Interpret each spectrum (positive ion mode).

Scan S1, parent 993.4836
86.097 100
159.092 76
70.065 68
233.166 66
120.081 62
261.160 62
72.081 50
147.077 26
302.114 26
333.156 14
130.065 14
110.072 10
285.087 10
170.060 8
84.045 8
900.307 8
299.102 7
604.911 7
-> Tentative composition C51H65N10O11+. (p = 0.56). Retention time: 3.9 min.
Assigned peaks: 70.065 = C4H8N+; 72.081 = C4H10N+; 84.045 = C4H6NO+; 86.097 = C5H12N+; 110.072 = C5H8N3+; 120.081 = C8H10N+; 130.065 = C9H8N+; 147.077 = C5H11N2O3+; 159.092 = C10H11N2+; 170.060 = C11H8NO+; 233.166 = C14H21N2O+; 261.160 = C15H21N2O2+; 299.102 = C16H15N2O4+

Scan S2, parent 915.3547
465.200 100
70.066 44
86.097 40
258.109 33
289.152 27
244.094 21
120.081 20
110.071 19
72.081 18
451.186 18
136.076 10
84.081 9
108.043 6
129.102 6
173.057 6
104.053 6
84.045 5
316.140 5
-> Small ions: 136.076 C8H10NO+, 120.081 C8H10N+, 110.071 C5H8N3+, 86.097 C5H12N+, 84.081 C5H10N+, 84.045 C4H6NO+, 72.081 C4H10N+, 70.066 C4H8N+. Often a marker: 120.081 (phenylalanine immonium), 110.071 (histidine immonium), 86.097 (leucine or isoleucine immonium); isomers are possible. Retention time: 4.0 min.

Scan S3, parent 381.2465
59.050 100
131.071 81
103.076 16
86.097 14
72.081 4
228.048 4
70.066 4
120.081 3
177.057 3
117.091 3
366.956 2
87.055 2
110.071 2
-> Small ions: 131.071 C6H11O3+, 103.076 C5H11O2+, 86.097 C5H12N+, 59.050 C3H7O+. Retention time: 3.9 min.

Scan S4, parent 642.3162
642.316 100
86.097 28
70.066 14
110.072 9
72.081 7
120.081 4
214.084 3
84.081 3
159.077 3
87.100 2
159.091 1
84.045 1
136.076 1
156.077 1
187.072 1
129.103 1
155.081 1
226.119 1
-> Tentative composition C35H45N3NaO7+. Another ion of the same compound would help confirm this. (p = 0.58). Retention time: 3.8 min.
Assigned peaks: 70.066 = C4H8N+; 72.081 = C4H10N+; 84.045 = C4H6NO+; 84.081 = C5H10N+; 86.097 = C5H12N+; 110.072 = C5H8N3+; 120.081 = C8H10N+; 136.076 = C8H10NO+; 159.077 = C6H11N2O3+; 159.091 = C10H11N2+; 214.084 = C11H13NNaO2+; 642.316 = precursor

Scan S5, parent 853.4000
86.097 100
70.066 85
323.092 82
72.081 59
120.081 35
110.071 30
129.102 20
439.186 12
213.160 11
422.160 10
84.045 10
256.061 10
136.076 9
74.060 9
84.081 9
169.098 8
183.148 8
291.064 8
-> Small ions: 136.076 C8H10NO+, 120.081 C8H10N+, 110.071 C5H8N3+, 86.097 C5H12N+, 84.081 C5H10N+, 84.045 C4H6NO+, 74.060 C3H8NO+, 72.081 C4H10N+, 70.066 C4H8N+. Often a marker: 120.081 (phenylalanine immonium), 110.071 (histidine immonium), 86.097 (leucine or isoleucine immonium); isomers are possible. Retention time: 3.9 min.

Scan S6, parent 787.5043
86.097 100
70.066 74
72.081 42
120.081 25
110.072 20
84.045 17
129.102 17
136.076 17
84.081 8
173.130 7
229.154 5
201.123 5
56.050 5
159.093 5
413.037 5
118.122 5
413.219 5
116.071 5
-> Small ions: 136.076 C8H10NO+, 120.081 C8H10N+, 118.122 C6H16NO+, 86.097 C5H12N+, 84.081 C5H10N+, 84.045 C4H6NO+, 72.081 C4H10N+, 70.066 C4H8N+, 56.050 C3H6N+. Often a marker: 136.076 (tyrosine immonium), 120.081 (phenylalanine immonium), 86.097 (leucine or isoleucine immonium); isomers are possible. Retention time: 3.8 min.

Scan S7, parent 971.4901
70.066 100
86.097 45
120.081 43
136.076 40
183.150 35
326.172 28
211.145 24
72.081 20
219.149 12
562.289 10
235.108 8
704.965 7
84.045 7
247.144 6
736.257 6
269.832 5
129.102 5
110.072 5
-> Ion C50H67N8O12+, likely [M+H]+ of C50H66N8O12; structure open. (p = 0.82). Retention time: 3.9 min.
Assigned peaks: 70.066 = C4H8N+; 72.081 = C4H10N+; 84.045 = C4H6NO+; 86.097 = C5H12N+; 110.072 = C5H8N3+; 120.081 = C8H10N+; 129.102 = C6H13N2O+; 136.076 = C8H10NO+; 183.150 = C10H19N2O+; 211.145 = C11H19N2O2+; 219.149 = C13H19N2O+; 235.108 = C12H15N2O3+; 247.144 = C14H19N2O2+; 736.257 = C34H38N7O12+

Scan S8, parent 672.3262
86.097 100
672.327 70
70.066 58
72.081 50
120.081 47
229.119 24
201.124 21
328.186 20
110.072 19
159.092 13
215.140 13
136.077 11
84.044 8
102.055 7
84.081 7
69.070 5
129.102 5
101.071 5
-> Small ions: 159.092 C10H11N2+, 129.102 C6H13N2O+, 120.081 C8H10N+, 110.072 C5H8N3+, 102.055 C4H8NO2+, 86.097 C5H12N+, 84.081 C5H10N+, 84.044 C4H6NO+, 72.081 C4H10N+, 70.066 C4H8N+, 69.070 C5H9+. Often a marker: 120.081 (phenylalanine immonium), 110.072 (histidine immonium), 86.097 (leucine or isoleucine immonium); isomers are possible. Retention time: 3.9 min.

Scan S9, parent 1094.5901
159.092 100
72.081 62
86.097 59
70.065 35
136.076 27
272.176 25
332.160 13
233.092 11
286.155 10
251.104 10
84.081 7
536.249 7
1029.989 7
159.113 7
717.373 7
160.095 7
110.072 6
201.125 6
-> Small ions: 159.092 C10H11N2+, 86.097 C5H12N+, 84.081 C5H10N+, 72.081 C4H10N+, 70.065 C4H8N+. Often a marker: 159.092 (tryptophan immonium), 86.097 (leucine or isoleucine immonium), 70.065 (proline immonium); isomers are possible. Retention time: 4.0 min.

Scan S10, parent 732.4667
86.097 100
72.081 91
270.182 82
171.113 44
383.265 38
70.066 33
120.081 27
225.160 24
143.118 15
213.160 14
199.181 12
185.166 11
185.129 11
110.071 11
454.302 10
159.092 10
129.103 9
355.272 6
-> Small ions: 159.092 C10H11N2+, 143.118 C7H15N2O+, 129.103 C6H13N2O+, 120.081 C8H10N+, 110.071 C5H8N3+, 86.097 C5H12N+, 72.081 C4H10N+, 70.066 C4H8N+. Often a marker: 120.081 (phenylalanine immonium), 86.097 (leucine or isoleucine immonium), 70.066 (proline immonium); isomers are possible. Retention time: 4.1 min.

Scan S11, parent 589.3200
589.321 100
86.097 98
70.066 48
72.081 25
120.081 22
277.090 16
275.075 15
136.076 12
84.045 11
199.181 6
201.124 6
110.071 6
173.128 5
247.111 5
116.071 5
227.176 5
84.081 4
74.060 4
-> Small ions: 120.081 C8H10N+, 110.071 C5H8N3+, 86.097 C5H12N+, 84.045 C4H6NO+, 72.081 C4H10N+, 70.066 C4H8N+. Often a marker: 120.081 (phenylalanine immonium), 86.097 (leucine or isoleucine immonium), 70.066 (proline immonium); isomers are possible. Formula candidates: C25H45N6O10+ 0.15. Retention time: 4.0 min.

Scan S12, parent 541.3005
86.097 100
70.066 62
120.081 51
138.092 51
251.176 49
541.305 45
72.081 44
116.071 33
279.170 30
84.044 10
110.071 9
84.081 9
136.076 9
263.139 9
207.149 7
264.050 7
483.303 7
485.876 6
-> Tentative composition C29H41N4O6+. This scan alone may not settle the call. (p = 0.71). Retention time: 4.0 min.
Assigned peaks: 70.066 = C4H8N+; 72.081 = C4H10N+; 84.044 = C4H6NO+; 84.081 = C5H10N+; 86.097 = C5H12N+; 110.071 = C5H8N3+; 116.071 = C5H10NO2+; 120.081 = C8H10N+; 136.076 = C8H10NO+; 138.092 = C8H12NO+; 207.149 = C12H19N2O+; 251.176 = C14H23N2O2+; 263.139 = C14H19N2O3+; 264.050 = C12H10NO6+; 279.170 = C15H23N2O3+; 541.305 = precursor

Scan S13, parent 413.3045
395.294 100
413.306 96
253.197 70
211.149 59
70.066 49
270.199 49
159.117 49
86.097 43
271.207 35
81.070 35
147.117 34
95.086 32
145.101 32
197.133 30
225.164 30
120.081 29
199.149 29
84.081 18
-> Precursor loses H2O to 395.294. Small ions: 159.117 C12H15+, 147.117 C11H15+, 145.101 C11H13+, 120.081 C8H10N+, 95.086 C7H11+, 86.097 C5H12N+, 84.081 C5H10N+, 81.070 C6H9+, 70.066 C4H8N+. Often a marker: 120.081 (phenylalanine immonium), 86.097 (leucine or isoleucine immonium), 84.081 (lysine or pipecolate immonium); isomers are possible. Formula candidates: C21H42N4O2P+ 0.48. Retention time: 4.1 min.

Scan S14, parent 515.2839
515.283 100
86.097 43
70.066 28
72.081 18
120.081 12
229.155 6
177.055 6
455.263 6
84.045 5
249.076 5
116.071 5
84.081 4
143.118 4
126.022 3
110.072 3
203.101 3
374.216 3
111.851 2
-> Precursor loses C2H4O2 to 455.263. Small ions: 120.081 C8H10N+, 116.071 C5H10NO2+, 86.097 C5H12N+, 84.081 C5H10N+, 84.045 C4H6NO+, 72.081 C4H10N+, 70.066 C4H8N+. Often a marker: 120.081 (phenylalanine immonium), 86.097 (leucine or isoleucine immonium), 70.066 (proline immonium); isomers are possible. Retention time: 4.0 min.

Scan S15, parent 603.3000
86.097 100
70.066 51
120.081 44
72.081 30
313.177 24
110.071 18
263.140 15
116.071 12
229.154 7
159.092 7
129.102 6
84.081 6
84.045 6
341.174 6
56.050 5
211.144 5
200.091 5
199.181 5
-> Small ions: 159.092 C10H11N2+, 120.081 C8H10N+, 116.071 C5H10NO2+, 110.071 C5H8N3+, 86.097 C5H12N+, 84.081 C5H10N+, 84.045 C4H6NO+, 72.081 C4H10N+, 70.066 C4H8N+, 56.050 C3H6N+. Often a marker: 120.081 (phenylalanine immonium), 110.071 (histidine immonium), 86.097 (leucine or isoleucine immonium); isomers are possible. Retention time: 4.0 min.

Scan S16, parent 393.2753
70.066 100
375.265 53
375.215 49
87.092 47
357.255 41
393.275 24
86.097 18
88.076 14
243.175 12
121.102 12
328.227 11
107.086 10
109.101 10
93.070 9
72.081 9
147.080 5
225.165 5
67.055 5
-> Ion C22H37N2O4+, likely [M+H]+ of C22H36N2O4; structure open. (p = 0.84). Retention time: 4.1 min.
Assigned peaks: 67.055 = C5H7+; 70.066 = C4H8N+; 72.081 = C4H10N+; 86.097 = C5H12N+; 87.092 = C4H11N2+; 88.076 = C4H10NO+; 93.070 = C7H9+; 107.086 = C8H11+; 109.101 = C8H13+; 121.102 = C9H13+; 147.080 = C10H11O+; 243.175 = C17H23O+; 328.227 = C21H30NO2+ (loss of CH7NO2); 357.255 = C22H33N2O2+ (loss of 2 H2O); 375.265 = C22H35N2O3+ (loss of H2O); 393.275 = precursor

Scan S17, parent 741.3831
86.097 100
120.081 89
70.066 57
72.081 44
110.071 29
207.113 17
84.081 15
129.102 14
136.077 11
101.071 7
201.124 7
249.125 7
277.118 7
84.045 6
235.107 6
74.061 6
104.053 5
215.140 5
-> Small ions: 129.102 C6H13N2O+, 120.081 C8H10N+, 110.071 C5H8N3+, 101.071 C4H9N2O+, 86.097 C5H12N+, 84.081 C5H10N+, 84.045 C4H6NO+, 74.061 C3H8NO+, 72.081 C4H10N+, 70.066 C4H8N+. Often a marker: 120.081 (phenylalanine immonium), 110.071 (histidine immonium), 86.097 (leucine or isoleucine immonium); isomers are possible. Retention time: 3.9 min.

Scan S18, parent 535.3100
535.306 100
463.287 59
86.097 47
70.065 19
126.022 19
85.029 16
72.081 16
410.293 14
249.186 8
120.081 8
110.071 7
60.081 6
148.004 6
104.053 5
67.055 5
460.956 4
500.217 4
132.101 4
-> Small ions: 120.081 C8H10N+, 110.071 C5H8N3+, 86.097 C5H12N+, 85.029 C4H5O2+, 72.081 C4H10N+, 70.065 C4H8N+, 67.055 C5H7+, 60.081 C3H10N+. Often a marker: 86.097 (leucine or isoleucine immonium), 85.029 (the acylcarnitine marker), 70.065 (proline immonium); isomers are possible. Retention time: 4.1 min.

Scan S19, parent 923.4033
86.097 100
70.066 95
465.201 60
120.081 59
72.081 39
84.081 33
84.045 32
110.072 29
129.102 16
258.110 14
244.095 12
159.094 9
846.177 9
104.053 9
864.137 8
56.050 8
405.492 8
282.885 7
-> Small ions: 129.102 C6H13N2O+, 120.081 C8H10N+, 110.072 C5H8N3+, 86.097 C5H12N+, 84.081 C5H10N+, 84.045 C4H6NO+, 72.081 C4H10N+, 70.066 C4H8N+, 56.050 C3H6N+. Often a marker: 120.081 (phenylalanine immonium), 110.072 (histidine immonium), 86.097 (leucine or isoleucine immonium); isomers are possible. Retention time: 3.9 min.

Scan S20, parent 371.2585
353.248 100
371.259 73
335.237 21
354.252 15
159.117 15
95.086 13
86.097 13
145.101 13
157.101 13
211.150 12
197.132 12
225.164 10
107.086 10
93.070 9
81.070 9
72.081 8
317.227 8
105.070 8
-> Precursor loses H2O to 353.248, 2 H2O to 335.237. Small ions: 159.117 C12H15+, 157.101 C12H13+, 145.101 C11H13+, 107.086 C8H11+, 105.070 C8H9+, 95.086 C7H11+, 93.070 C7H9+, 86.097 C5H12N+, 81.070 C6H9+, 72.081 C4H10N+. Retention time: 3.9 min.

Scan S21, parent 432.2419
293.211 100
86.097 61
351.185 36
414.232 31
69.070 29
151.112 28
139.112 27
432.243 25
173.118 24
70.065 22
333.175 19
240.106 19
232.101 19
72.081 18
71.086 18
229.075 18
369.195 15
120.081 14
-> Tentative composition C21H38NO6S+. This scan alone may not settle the call. (p = 0.72). Retention time: 3.8 min.
Assigned peaks: 69.070 = C5H9+; 70.065 = C4H8N+; 71.086 = C5H11+; 72.081 = C4H10N+; 86.097 = C5H12N+; 120.081 = C8H10N+; 139.112 = C9H15O+; 151.112 = C10H15O+; 173.118 = C9H17O3+; 229.075 = C7H17O6S+; 232.101 = C10H18NO3S+; 240.106 = C12H18NO2S+; 293.211 = C18H29O3+; 333.175 = C16H29O5S+ (loss of C5H9NO); 351.185 = C16H31O6S+ (loss of C5H7N); 414.232 = C21H36NO5S+ (loss of H2O); 432.243 = precursor

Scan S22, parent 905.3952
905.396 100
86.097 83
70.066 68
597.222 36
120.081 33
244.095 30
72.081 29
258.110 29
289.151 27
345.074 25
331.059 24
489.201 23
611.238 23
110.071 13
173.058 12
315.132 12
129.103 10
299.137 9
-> Small ions: 129.103 C6H13N2O+, 120.081 C8H10N+, 110.071 C5H8N3+, 86.097 C5H12N+, 72.081 C4H10N+, 70.066 C4H8N+. Often a marker: 120.081 (phenylalanine immonium), 110.071 (histidine immonium), 86.097 (leucine or isoleucine immonium); isomers are possible. Retention time: 3.9 min.

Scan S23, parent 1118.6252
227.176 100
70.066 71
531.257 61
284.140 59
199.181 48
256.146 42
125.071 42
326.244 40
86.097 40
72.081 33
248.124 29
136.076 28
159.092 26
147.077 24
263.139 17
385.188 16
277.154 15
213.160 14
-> Ion C56H84N11O13+, likely [M+H]+ of C56H83N11O13; structure open. (p = 0.74). Retention time: 3.8 min.
Chance of each structure for C56H83N11O13 [M+H]+: CC(C)CC(N)C(=O)NC(CC(C)C)C(=O)NC(C(=O)NC(C(=O)NC(Cc1ccc(O)cc1)C(=O)N1CCCC1C(=O)NC(Cc1c[nH]c2ccccc12)C(=O)NC(C(=O)NC(CCC(N)=O)C(=O)O)C(C)O)C(C)C)C(C)C (in silico): 0.16; other: 0.84
Assigned peaks: 70.066 = C4H8N+; 72.081 = C4H10N+; 86.097 = C5H12N+; 125.071 = C6H9N2O+; 136.076 = C8H10NO+; 147.077 = C5H11N2O3+; 159.092 = C10H11N2+; 199.181 = C11H23N2O+; 213.160 = C11H21N2O2+; 227.176 = C12H23N2O2+; 248.124 = C9H18N3O5+; 256.146 = C15H18N3O+; 263.139 = C14H19N2O3+; 277.154 = C15H21N2O3+; 284.140 = C16H18N3O2+; 326.244 = C17H32N3O3+

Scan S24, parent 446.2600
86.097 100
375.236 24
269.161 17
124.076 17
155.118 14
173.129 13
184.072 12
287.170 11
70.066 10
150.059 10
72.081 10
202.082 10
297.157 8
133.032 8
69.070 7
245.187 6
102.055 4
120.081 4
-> Ion C19H36N5O7+, likely [M+H]+ of C19H35N5O7; structure open. Likely class: Polypeptides. (p = 0.89). Retention time: 4.0 min.
Assigned peaks: 69.070 = C5H9+; 70.066 = C4H8N+; 72.081 = C4H10N+; 86.097 = C5H12N+; 102.055 = C4H8NO2+; 124.076 = C7H10NO+; 155.118 = C8H15N2O+; 173.129 = C8H17N2O2+; 184.072 = C7H10N3O3+; 202.082 = C7H12N3O4+; 245.187 = C12H25N2O3+; 297.157 = C13H21N4O4+

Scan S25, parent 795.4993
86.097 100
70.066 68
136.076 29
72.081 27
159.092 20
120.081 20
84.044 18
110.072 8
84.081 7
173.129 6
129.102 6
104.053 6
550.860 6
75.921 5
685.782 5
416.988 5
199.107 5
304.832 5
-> Small ions: 159.092 C10H11N2+, 136.076 C8H10NO+, 120.081 C8H10N+, 110.072 C5H8N3+, 86.097 C5H12N+, 84.081 C5H10N+, 84.044 C4H6NO+, 72.081 C4H10N+, 70.066 C4H8N+. Often a marker: 159.092 (tryptophan immonium), 136.076 (tyrosine immonium), 120.081 (phenylalanine immonium); isomers are possible. Retention time: 3.8 min.

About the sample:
Sample origin: Mus musculus
Mass spectrometer: Q Exactive
Method: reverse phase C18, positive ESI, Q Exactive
Material: colon
Extract: methanol-water (1:1)
Study: ABX 3D Mouse Plates 1-16
Tags: 3DMouse
